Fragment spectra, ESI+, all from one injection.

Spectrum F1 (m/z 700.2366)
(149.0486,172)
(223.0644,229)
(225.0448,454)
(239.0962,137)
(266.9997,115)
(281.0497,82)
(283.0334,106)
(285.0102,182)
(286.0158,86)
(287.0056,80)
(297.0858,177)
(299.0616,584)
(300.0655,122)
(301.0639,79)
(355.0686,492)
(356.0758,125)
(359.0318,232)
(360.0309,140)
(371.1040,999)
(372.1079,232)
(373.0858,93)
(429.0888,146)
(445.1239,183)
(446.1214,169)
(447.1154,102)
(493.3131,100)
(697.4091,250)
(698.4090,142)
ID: Reads as siloxane background ion. Retention time: 13.8 min.

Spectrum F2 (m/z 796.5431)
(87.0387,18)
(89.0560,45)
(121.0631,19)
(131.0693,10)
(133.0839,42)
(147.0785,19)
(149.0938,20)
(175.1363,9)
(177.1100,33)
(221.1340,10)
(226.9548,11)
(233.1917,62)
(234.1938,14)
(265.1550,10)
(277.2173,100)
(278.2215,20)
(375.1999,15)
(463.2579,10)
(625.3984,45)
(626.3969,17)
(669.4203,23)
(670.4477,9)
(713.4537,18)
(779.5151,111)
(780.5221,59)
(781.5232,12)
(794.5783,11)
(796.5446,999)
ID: Tentative composition C40H78NO14+. Retention time: 13.8 min.
Peak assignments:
796.5446 C40H78NO14+ (precursor)
779.5151 C40H75O14+ (loss of NH3)
375.1999 C18H31O8+
277.2173 C18H29O2+
177.1100 C8H17O4+
147.0785 C10H11O+
133.0839 C6H13O3+
131.0693 C6H11O3+
121.0631 C8H9O+

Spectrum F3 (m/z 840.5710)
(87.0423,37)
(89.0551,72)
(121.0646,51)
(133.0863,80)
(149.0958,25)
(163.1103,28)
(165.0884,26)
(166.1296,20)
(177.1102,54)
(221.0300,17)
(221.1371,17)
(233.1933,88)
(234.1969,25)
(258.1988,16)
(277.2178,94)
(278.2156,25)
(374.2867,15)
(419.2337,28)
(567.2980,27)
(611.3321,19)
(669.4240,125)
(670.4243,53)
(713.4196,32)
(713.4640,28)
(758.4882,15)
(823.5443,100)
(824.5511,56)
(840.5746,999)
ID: Losses from the precursor: NH3 to 823.5443. Small ions: 87.0423 C4H7O2+. No confident formula. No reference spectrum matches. Retention time: 13.9 min.

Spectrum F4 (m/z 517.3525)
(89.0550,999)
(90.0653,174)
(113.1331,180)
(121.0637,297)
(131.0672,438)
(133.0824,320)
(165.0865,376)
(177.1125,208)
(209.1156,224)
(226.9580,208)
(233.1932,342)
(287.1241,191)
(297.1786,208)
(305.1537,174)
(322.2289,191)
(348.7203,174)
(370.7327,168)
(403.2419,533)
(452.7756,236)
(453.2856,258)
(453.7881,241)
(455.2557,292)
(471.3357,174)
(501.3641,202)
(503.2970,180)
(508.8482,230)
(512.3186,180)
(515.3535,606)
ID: Tentative composition C28H51O8+. The selected precursor is its M+2 isotope peak. Retention time: 13.9 min.

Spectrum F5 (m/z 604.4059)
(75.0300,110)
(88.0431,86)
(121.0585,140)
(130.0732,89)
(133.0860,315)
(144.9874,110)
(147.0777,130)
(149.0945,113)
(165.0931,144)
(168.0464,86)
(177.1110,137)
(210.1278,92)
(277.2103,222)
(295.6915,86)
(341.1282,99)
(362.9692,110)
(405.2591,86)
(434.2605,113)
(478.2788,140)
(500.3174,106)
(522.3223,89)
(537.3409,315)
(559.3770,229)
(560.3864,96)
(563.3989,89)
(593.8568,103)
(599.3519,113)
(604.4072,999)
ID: Tentative composition C28H62NO10S+. The call may need more than this one scan. Retention time: 13.9 min.

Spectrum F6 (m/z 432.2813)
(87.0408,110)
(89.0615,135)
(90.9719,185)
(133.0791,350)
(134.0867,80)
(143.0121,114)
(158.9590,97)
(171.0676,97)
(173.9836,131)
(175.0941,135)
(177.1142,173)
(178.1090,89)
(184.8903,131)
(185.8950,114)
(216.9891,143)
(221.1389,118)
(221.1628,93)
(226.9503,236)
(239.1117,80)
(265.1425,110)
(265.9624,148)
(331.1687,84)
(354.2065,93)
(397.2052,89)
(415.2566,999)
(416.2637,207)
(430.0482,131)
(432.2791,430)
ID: Composition C18H42NO10+; not identified further. This scan alone may not settle the call. Retention time: 14.0 min.

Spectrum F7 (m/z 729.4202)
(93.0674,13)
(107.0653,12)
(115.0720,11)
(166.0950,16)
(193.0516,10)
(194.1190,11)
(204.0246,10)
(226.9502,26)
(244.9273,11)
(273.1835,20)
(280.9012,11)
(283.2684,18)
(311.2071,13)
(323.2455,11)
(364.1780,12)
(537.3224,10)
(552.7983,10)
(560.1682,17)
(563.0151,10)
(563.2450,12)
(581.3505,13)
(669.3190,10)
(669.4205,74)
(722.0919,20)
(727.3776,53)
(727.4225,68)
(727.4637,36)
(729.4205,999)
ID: Composition C36H66KO12+; not identified further. Another ion of the same compound would help confirm this. Retention time: 14.0 min.

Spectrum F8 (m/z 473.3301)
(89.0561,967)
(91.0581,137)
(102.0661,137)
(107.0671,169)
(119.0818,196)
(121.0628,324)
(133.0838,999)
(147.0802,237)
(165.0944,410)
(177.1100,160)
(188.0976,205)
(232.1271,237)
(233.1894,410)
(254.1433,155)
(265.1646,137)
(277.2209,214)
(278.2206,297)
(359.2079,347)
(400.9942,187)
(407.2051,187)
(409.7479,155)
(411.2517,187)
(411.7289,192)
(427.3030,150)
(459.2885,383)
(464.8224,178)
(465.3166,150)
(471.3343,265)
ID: Tentative composition C29H45O5+. This scan alone may not settle the call. Some main peaks are unassigned, so the spectrum may be mixed. Retention time: 14.0 min.

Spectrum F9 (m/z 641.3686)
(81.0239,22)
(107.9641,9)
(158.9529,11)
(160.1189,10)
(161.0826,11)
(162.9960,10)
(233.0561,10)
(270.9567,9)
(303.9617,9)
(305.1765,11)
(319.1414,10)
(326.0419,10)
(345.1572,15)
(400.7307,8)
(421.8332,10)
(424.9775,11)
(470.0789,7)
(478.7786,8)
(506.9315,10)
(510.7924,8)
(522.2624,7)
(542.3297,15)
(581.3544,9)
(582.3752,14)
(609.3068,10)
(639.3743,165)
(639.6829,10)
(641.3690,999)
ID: Composition C32H58KO10+; not identified further. Another ion of the same compound would help confirm this. Retention time: 14.1 min.

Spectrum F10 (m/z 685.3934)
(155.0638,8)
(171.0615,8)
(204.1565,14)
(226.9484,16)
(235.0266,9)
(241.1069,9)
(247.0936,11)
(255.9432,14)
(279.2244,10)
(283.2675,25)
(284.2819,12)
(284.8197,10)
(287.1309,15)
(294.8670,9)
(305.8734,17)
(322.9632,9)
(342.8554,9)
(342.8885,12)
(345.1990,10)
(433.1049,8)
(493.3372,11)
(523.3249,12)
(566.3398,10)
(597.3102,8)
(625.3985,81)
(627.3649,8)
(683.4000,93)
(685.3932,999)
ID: Composition C34H62KO11+; not identified further. Another ion of the same compound would help confirm this. Retention time: 14.1 min.

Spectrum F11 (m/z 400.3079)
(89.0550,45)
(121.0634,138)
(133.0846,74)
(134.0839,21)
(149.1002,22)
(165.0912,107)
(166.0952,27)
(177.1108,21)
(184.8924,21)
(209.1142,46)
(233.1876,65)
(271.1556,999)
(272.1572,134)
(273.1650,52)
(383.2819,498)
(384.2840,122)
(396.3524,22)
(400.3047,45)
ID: Composition C22H42NO5+; not identified further. This scan alone may not settle the call. Retention time: 14.1 min.
Peak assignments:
400.3047 C22H42NO5+ (precursor)
271.1556 C14H23O5+ (loss of C8H19N)
165.0912 C10H13O2+
121.0634 C8H9O+

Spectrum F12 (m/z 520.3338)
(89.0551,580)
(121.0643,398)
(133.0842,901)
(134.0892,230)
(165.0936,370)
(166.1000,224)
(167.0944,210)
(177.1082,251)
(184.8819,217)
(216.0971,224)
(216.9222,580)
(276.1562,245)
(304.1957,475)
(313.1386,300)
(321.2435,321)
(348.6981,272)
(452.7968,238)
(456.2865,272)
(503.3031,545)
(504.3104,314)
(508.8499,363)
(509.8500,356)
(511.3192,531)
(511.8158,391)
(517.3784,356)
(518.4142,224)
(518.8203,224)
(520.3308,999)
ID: Tentative composition C22H50NO12+. This scan alone may not settle the call. Some main peaks are unassigned, so the spectrum may be mixed. Retention time: 14.2 min.

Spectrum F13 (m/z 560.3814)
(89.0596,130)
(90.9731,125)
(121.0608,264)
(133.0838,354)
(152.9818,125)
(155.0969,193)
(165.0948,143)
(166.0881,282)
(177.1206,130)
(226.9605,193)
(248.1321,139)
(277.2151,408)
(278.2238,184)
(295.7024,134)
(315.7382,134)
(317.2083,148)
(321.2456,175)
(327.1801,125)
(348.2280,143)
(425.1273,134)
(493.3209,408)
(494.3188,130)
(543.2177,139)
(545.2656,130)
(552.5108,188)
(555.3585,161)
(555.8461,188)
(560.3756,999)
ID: Tentative composition C29H54NO9+. The call may need more than this one scan. Some main peaks are unassigned, so the spectrum may be mixed. Retention time: 14.2 min.

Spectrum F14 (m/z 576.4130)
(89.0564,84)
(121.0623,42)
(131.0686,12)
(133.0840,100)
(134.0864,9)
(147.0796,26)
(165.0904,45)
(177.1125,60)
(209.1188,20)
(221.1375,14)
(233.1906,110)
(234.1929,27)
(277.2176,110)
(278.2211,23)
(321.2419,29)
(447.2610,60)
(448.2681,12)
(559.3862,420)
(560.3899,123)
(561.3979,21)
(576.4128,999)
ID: Likely Anapoe-X-114, CC(C)(C)CC(C)(C)c1ccc(OCCOCCOCCOCCOCCOCCOCCOCCO)cc1 (C30H54O9, [M+NH4]+). Class: Benzene and substituted derivatives. Retention time: 14.2 min.
Peak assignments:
576.4128 C30H58NO9+ (precursor)
559.3862 C30H55O9+ (loss of NH3)
447.2610 C22H39O9+ from *c1ccc(OCCOCCOCCOCCOCCOCCOCCOCCO)cc1
277.2176 C18H29O2+ from *CCOCCOc1ccc(C(C)(C)CC(C)(C)C)cc1
233.1906 C16H25O+ from *CCOc1ccc(C(C)(C)CC(C)(C)C)cc1
177.1125 C8H17O4+ from *CCOCCOCCOCCO
165.0904 C10H13O2+
147.0796 C10H11O+
133.0840 C6H13O3+ from *CCOCCOCCO
Possible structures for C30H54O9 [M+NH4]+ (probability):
Anapoe-X-114, CC(C)(C)CC(C)(C)c1ccc(OCCOCCOCCOCCOCCOCCOCCOCCO)cc1, p=0.75
CCCCCCCCc1ccc(OCCOCCOCCOCCOCCOCCOCCOCCO)cc1, p=0.04
not listed, p=0.21

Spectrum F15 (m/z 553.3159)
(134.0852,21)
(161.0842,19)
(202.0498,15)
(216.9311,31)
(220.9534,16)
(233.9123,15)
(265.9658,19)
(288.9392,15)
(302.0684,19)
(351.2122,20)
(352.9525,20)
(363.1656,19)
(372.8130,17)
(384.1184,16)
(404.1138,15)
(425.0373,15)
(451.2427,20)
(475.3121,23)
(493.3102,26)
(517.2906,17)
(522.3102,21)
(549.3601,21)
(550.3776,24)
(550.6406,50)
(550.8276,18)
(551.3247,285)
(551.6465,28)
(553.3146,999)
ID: Composition C28H50KO8+; not identified further. Another ion of the same compound would help confirm this. Retention time: 14.2 min.

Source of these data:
Organism: Citrus sinensis
Acquired on: maXis 4G
Study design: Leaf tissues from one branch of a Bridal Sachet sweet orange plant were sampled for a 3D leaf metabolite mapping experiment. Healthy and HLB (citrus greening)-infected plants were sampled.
Run details: material: leaf; extract: ethanol (100%)
Data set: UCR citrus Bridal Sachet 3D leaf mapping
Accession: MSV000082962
